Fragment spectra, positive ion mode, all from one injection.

{"spectrum": "S1", "charge_state": "1+", "precursor_mz": 451.1019, "peak_list": [[66.0278,5],[78.9588,6],[107.0501,7,"C7H7O+"],[137.0599,14,"C8H9O2+"],[147.0439,26,"C9H7O2+"],[153.0182,100,"C7H5O4+"],[158.1805,6],[163.0386,7,"C9H7O3+"],[168.0202,6],[171.0289,27,"C7H7O5+"],[191.0347,12,"C10H7O4+"],[239.0719,6],[271.0233,9],[280.8585,7],[283.0593,24,"C16H11O5+ (C8H8O4 lost)"],[301.0720,8],[307.0603,11,"C18H11O5+ (C6H8O4 lost)"],[313.0696,10,"C17H13O6+ (C7H6O3 lost)"],[451.1005,8,"precursor"]]}
ID: Tentative composition C24H19O9+. Estimated probability 0.75. It comes off at 4.4 min.

{"spectrum": "S2", "charge_state": "1+", "precursor_mz": 449.0855, "peak_list": [[70.0260,5],[73.9398,6],[97.8637,6],[102.1287,6],[123.0443,8,"C7H7O2+"],[137.0604,7,"C8H9O2+"],[142.0244,6],[147.0443,9,"C9H7O2+"],[149.1490,6],[153.0183,9,"C7H5O4+"],[297.0389,100,"C16H9O6+ (C8H8O3 lost)"],[313.0706,10,"C17H13O6+ (C7H4O3 lost)"],[325.0631,7],[449.0858,37,"precursor"]]}
ID: Tentatively Mururin A, O=c1cc2oc3cc4c(c5oc(O)cc(c2cc1O)c35)CC(O)C(c1ccc(O)c(O)c1)O4 (C24H16O9, [M+H]+). Estimated probability 0.50. It comes off at 4.4 min.
Possible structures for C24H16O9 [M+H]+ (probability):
- Mururin A, O=c1cc2oc3cc4c(c5oc(O)cc(c2cc1O)c35)CC(O)C(c1ccc(O)c(O)c1)O4: 50%
- not listed: 50%

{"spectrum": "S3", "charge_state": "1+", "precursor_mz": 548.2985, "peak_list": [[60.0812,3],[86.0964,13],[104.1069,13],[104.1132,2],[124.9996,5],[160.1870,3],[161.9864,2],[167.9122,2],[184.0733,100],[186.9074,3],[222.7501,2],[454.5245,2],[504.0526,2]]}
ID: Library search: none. Tentative formulas, best first: C26H47NO9P+, score 0.38; C28H47KNO7+, score 0.09. Low-mass fragments fit 104.1069 C5H14NO+, 86.0964 C5H12N+. It comes off at 4.5 min.

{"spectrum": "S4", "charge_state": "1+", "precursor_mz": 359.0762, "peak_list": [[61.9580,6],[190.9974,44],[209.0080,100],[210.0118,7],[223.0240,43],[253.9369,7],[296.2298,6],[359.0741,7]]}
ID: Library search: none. Tentative formulas, best first: C18H15O8+, score 0.86. Under C18H15O8+: fragment formulas: 223.0240 C10H7O6+, 209.0080 C9H5O6+. It comes off at 4.5 min.

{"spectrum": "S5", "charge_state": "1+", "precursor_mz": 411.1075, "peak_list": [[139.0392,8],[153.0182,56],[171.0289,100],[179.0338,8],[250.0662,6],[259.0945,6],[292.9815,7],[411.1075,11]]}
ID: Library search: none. No formula scored well. Low-mass fragments fit 171.0289 C7H7O5+, 139.0392 C7H7O3+. It comes off at 4.5 min.

{"spectrum": "S6", "charge_state": "1+", "precursor_mz": 137.0960, "peak_list": [[53.0391,4],[55.0547,14,"C4H7+ (C5H6O lost)"],[56.9653,3],[66.0466,3],[67.0545,60,"C5H7+ (C4H6O lost)"],[69.0338,22,"C4H5O+ (C5H8 lost)"],[69.0699,3],[79.0543,13,"C6H7+ (C3H6O lost)"],[81.0337,6,"C5H5O+ (C4H8 lost)"],[81.0699,24,"C6H9+ (C3H4O lost)"],[91.0543,15,"C7H7+ (C2H6O lost)"],[93.0699,6,"C7H9+ (C2H4O lost)"],[94.0412,24,"C6H6O+•"],[95.0493,30,"C6H7O+ (C3H6 lost)"],[95.0855,25,"C7H11+ (C2H2O lost)"],[96.0442,3],[107.0856,5,"C8H11+ (CH2O lost)"],[109.0647,13,"C7H9O+ (C2H4 lost)"],[109.1012,40,"C8H13+ (CO lost)"],[119.0856,5,"C9H11+ (H2O lost)"],[122.0362,100],[137.0959,84,"precursor"]]}
ID: Likely formula C9H12O ([M+H]+, ion C9H13O+). Estimated probability 0.90. It comes off at 4.6 min.
Possible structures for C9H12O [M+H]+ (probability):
- Mesitol, Cc1cc(C)c(O)c(C)c1: 40%
- 2,4,4-trimethylcyclohexa-2,5-dien-1-one, CC1=CC(C)(C)C=CC1=O: 20%
- 2,3,6-Trimethylphenol, Cc1ccc(C)c(O)c1C: 6%
- 3,4,5-trimethylphenol, Cc1cc(O)cc(C)c1C: 5%
- 2,3,5-trimethylphenol, Cc1cc(C)c(C)c(O)c1: 4%
- not listed: 25%

{"spectrum": "S7", "charge_state": "1+", "precursor_mz": 409.1277, "peak_list": [[71.9484,3],[91.9125,5],[123.0443,5,"C7H7O2+"],[165.0182,92,"C8H5O4+"],[183.0287,100,"C8H7O5+"],[285.0757,73,"C16H13O5+ (C7H8O2 lost)"],[394.9275,3]]}
ID: Tentative composition C23H21O7+. Estimated probability 0.83. It comes off at 4.6 min.

{"spectrum": "S8", "charge_state": "1+", "precursor_mz": 573.2303, "peak_list": [[54.9497,1],[93.0696,1,"C7H9+"],[107.0854,1,"C8H11+"],[147.0451,1],[153.0184,2,"C7H5O4+"],[190.0551,1],[257.0633,4,"C9H14NaO7+"],[305.0633,4,"C13H14NaO7+"],[317.0852,2,"C11H18NaO9+"],[421.0957,1],[434.7139,1],[437.1036,12],[439.1213,1,"C18H24NaO11+ (C10H14 lost)"],[441.1895,2,"C23H30NaO7+ (C5H8O4 lost)"],[451.1937,2,"C21H32NaO9+ (C7H6O2 lost)"],[573.2316,100,"precursor"]]}
ID: Likely formula C28H38O11 ([M+Na]+, ion C28H38NaO11+). Likely class: Prenol lipids. Estimated probability 0.91. It comes off at 4.6 min.

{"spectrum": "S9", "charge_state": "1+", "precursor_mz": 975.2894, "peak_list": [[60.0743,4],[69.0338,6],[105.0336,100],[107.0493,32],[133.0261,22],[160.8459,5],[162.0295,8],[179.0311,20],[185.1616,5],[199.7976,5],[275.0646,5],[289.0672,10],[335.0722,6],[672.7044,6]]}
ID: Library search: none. No formula scored well. Low-mass fragments fit 107.0493 C7H7O+, 69.0338 C4H5O+. It comes off at 4.7 min.

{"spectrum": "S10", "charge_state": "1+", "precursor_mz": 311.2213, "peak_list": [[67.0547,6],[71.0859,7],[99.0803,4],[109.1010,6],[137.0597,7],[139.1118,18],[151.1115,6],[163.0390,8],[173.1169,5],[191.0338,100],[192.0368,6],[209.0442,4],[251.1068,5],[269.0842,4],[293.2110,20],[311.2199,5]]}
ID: Tentative composition C18H31O4+. Another ion of the same compound would help confirm this. Some main peaks are unassigned, so the spectrum may be mixed. It comes off at 4.7 min.

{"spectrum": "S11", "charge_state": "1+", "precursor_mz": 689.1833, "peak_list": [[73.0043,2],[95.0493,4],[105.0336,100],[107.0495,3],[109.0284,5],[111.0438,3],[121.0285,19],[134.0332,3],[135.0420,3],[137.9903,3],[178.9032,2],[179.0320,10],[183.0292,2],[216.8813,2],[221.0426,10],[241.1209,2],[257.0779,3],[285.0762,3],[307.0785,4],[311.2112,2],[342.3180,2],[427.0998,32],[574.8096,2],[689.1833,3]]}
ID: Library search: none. Tentative formulas, best first: C34H34NaO14+, score 0.32. It comes off at 4.7 min.

{"spectrum": "S12", "charge_state": "1+", "precursor_mz": 589.0974, "peak_list": [[61.9032,3],[91.9140,5],[153.0183,65,"C7H5O4+"],[171.0280,5,"C7H7O5+"],[179.0344,5,"C9H7O4+"],[182.9135,4],[253.2288,4],[273.0393,97,"C14H9O6+"],[274.0426,5],[285.0383,7,"C15H9O6+"],[289.0707,8,"C15H13O6+"],[299.0552,100,"C16H11O6+"],[302.0426,16,"C15H10O7+•"],[303.0495,29,"C15H11O7+"],[311.8474,4],[346.9915,4],[471.2429,5],[522.3788,4]]}
ID: Likely formula C30H20O13 ([M+H]+, ion C30H21O13+). Estimated probability 0.88. It comes off at 4.8 min.

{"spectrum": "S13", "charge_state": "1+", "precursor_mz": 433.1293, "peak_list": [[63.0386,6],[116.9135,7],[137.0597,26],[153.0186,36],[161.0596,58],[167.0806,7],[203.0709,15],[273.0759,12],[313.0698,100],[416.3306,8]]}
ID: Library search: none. Tentative formulas, best first: C25H21O7+, score 0.19. Low-mass fragments fit 137.0597 C8H9O2+. It comes off at 4.8 min.

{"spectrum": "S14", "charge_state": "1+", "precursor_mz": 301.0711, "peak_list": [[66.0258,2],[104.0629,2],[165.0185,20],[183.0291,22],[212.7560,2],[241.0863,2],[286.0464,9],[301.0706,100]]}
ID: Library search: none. Tentative formulas, best first: C16H13O6+, score 0.62. Top candidate: [M+H]+ of C16H12O6. Under C16H13O6+: fragments: 183.0291 C8H7O5+, 165.0185 C8H5O4+. It comes off at 4.8 min.

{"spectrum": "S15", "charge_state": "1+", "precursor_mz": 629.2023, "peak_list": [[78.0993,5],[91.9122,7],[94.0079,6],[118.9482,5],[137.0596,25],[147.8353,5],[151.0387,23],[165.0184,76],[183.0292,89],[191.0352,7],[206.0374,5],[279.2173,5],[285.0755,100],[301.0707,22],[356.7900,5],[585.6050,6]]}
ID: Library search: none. Tentative formulas, best first: C36H29N4O7+, score 0.10. It comes off at 4.8 min.

{"spectrum": "S16", "charge_state": "1+", "precursor_mz": 395.1128, "peak_list": [[91.9133,7],[107.0491,35,"C7H7O+"],[108.0584,4],[153.0180,7,"C7H5O4+"],[163.0390,6,"C9H7O3+"],[165.0185,86,"C8H5O4+"],[167.1881,4],[183.0289,100,"C8H7O5+"],[191.0343,5,"C10H7O4+"],[258.7104,4],[259.0585,4],[289.0707,54,"C15H13O6+ (C7H6O lost)"],[301.0696,84,"C16H13O6+ (C6H6O lost)"]]}
ID: Tentatively O=C1CC(c2ccc(O)c(O)c2)Oc2cc(O)c(Cc3ccccc3O)c(O)c21 or a related isomer (C22H18O7, [M+H]+). Estimated probability 0.51. It comes off at 4.8 min.
Possible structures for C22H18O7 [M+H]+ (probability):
- O=C1CC(c2ccc(O)c(O)c2)Oc2cc(O)c(Cc3ccccc3O)c(O)c21: 38%
- not listed: 62%

{"spectrum": "S17", "charge_state": "1+", "precursor_mz": 573.1022, "peak_list": [[52.0316,4],[64.9604,4],[75.9817,5],[139.0388,9,"C7H7O3+"],[147.0439,25,"C9H7O2+"],[149.0233,7,"C8H5O3+"],[153.0181,25,"C7H5O4+"],[167.0081,5],[167.0339,55,"C8H7O4+"],[195.0286,100,"C9H7O5+"],[231.0299,20],[259.0235,92,"C13H7O6+"],[277.0336,10,"C13H9O7+"],[379.0794,41]]}
ID: Tentative composition C30H21O12+. Estimated probability 0.77. It comes off at 4.9 min.

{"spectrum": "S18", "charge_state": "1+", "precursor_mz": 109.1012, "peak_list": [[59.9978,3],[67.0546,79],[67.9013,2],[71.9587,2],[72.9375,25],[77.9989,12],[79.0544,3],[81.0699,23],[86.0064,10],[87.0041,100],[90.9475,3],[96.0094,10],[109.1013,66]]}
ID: The ion is C8H13+. This scan alone may not settle the call. It comes off at 4.9 min.

{"spectrum": "S19", "charge_state": "1+", "precursor_mz": 191.0339, "peak_list": [[79.0546,3],[85.8753,3],[91.9132,3],[96.0598,3],[103.0544,4,"C8H7+ (C2O4 lost)"],[131.0492,6],[134.1040,4],[135.0438,6,"C8H7O2+ (C2O2 lost)"],[140.9545,3],[148.0518,4],[163.0390,27,"C9H7O3+ (CO lost)"],[191.0340,100,"precursor"]]}
ID: Likely formula C10H6O4 ([M+H]+, ion C10H7O4+). Estimated probability 0.82. It comes off at 5.0 min.
Possible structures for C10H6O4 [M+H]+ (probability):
- 6-hydroxy-4-oxochromene-2-carbaldehyde, O=Cc1cc(=O)c2cc(O)ccc2o1: 9%
- 3-methylchromene-2,6,7-trione, Cc1cc2c(oc1=O)=CC(=O)C(=O)C=2: 4%
- not listed: 87%

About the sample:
Organism or sample type: Mus musculus
Mass spectrometer: Q Exactive
Material: feces
Social defeat: SD
Setting: chronic disruption of rhythms
Time: day -1
Strain: C57BL/6N
Latitude and longitude as deposited: 40.10 N, 107.25 W
Method: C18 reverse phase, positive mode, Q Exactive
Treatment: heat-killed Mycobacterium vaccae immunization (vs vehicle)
Study: ONR Primary - Stool
